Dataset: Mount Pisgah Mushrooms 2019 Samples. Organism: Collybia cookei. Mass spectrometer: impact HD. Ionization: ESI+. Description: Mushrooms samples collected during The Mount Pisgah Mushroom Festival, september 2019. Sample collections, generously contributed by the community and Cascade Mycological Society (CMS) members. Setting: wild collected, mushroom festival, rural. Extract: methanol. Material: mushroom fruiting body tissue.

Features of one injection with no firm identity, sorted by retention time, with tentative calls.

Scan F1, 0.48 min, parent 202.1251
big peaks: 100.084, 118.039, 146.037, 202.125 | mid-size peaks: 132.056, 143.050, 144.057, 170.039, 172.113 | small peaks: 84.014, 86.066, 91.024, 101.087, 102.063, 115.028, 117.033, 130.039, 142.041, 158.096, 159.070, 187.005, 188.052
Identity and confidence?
Fragments with one fitting formula: 172.113 C12H14N+. No confident formula. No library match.

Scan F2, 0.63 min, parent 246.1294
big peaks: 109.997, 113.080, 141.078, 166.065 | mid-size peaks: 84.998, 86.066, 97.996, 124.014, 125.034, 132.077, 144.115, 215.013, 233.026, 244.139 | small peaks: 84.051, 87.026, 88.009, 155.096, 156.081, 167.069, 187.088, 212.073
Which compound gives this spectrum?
Fragments with one fitting formula: 156.081 C11H10N+. No confident formula. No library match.

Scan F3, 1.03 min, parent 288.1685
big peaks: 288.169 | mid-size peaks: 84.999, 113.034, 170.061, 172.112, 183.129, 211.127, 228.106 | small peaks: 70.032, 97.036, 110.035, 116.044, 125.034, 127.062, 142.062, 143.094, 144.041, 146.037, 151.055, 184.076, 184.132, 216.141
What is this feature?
Fragments with one fitting formula: 172.112 C12H14N+, 125.034 C5H5N2O2+, 113.034 C4H5N2O2+, 110.035 C4H4N3O+. No confident formula. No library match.

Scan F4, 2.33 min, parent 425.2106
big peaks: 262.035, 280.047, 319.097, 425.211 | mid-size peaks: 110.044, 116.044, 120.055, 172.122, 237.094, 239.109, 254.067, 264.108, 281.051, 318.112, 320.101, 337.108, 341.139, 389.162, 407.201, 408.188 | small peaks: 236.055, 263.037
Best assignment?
Mass differences fit H2O to 407.201. Fragments with one fitting formula: 120.055 C6H6N3+. No confident formula. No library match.

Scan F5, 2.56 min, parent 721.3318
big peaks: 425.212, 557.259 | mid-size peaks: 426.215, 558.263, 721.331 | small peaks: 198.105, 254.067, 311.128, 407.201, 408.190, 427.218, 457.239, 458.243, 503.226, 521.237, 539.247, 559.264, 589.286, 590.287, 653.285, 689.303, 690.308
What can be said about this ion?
Tentative formulas, best first: C34H49N4O13+ 0.12. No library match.

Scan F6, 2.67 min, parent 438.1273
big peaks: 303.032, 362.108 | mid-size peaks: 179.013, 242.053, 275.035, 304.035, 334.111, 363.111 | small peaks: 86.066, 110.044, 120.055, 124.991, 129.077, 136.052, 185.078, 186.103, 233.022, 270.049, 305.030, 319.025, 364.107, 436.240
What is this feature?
Fragments with one fitting formula: 120.055 C6H6N3+. Tentative formulas, best first: C18H24N5O4S2+ 0.17. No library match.

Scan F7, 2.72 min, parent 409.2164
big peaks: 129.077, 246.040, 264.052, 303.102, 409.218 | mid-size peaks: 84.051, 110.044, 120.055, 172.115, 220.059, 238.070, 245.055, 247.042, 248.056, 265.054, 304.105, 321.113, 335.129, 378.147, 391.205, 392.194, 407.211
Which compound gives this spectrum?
Mass differences fit H2O to 391.205. No confident formula. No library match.

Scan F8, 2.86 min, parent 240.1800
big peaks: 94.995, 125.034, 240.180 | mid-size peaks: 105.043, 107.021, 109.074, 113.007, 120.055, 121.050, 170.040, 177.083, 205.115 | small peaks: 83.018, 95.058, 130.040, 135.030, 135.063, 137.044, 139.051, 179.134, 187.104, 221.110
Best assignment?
No confident formula. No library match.
